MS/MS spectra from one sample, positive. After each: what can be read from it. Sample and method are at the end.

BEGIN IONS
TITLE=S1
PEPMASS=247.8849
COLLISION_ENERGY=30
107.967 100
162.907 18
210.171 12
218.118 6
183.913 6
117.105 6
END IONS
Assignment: Reads as inorganic or metal-containing ion. Eluted at 1147 s.

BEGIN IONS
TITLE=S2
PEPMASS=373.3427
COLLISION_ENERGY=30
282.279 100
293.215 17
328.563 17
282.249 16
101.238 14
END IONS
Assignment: Ion formula C21H45N2O3+; adduct and structure open. Eluted at 1147 s.
Peak formulas, by exact mass: 282.279 C18H36NO+ (C3H9NO2 lost)

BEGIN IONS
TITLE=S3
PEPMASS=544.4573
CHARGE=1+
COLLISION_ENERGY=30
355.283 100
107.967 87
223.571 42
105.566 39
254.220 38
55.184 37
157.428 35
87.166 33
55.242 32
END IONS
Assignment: Tentative composition C31H62NO6+. Some main peaks are unassigned, so the spectrum may be mixed. Eluted at 1149 s.

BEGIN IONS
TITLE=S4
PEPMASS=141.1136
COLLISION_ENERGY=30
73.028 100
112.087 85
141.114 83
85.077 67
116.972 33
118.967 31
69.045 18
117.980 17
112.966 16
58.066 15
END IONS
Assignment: Ion formula C6H13N4+; adduct and structure open. The spectrum may be mixed. Eluted at 1151 s.

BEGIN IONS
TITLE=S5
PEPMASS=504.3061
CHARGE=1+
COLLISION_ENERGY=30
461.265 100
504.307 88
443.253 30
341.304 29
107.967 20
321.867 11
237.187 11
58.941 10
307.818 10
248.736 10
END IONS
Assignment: Probably LPE 18:0, C23H48NO7P, as [M+Na]+. This scan alone may not settle the call. Eluted at 1158 s.
Peak formulas, by exact mass: 443.253 C21H41NaO6P+ (C2H7NO lost); 461.265 C21H43NaO7P+ (C2H5N lost); 504.307 precursor

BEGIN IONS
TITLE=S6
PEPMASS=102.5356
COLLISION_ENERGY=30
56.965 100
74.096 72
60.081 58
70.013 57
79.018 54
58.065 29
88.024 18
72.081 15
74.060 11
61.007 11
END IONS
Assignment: No formula scored well. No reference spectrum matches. The spectrum may be mixed. Eluted at 1166 s.

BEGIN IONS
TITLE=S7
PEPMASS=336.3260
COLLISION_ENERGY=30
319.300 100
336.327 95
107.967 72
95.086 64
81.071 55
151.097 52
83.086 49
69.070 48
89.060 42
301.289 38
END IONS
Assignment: Tentative composition C22H42NO+. The spectrum may be mixed. Eluted at 1167 s.
Peak formulas, by exact mass: 69.070 C5H9+; 81.071 C6H9+; 83.086 C6H11+; 95.086 C7H11+; 301.289 C22H37+ (H2O + NH3 lost); 319.300 C22H39O+ (NH3 lost); 336.327 precursor

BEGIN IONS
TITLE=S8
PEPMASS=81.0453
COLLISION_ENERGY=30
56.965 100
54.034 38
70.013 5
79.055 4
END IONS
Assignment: Precursor loses HCN to 54.034. By mass alone: 54.034 C3H4N+. No formula scored well. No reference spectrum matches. The spectrum may be mixed. Eluted at 1169 s.

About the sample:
Instrument: Thermo Q Exactive Orbitrap
Study design: Mouse intestinal contents were profiled by untargeted metabolomics to see how enterotoxigenic Bacteroides fragilis and its toxin BFT change the gut metabolome.
Run type: pooled QC
Run details: material: Feces; chromatography: Reversed phase; Thermo Hypersil GOLD aQ (100 x 2.1mm,1.9um)
Data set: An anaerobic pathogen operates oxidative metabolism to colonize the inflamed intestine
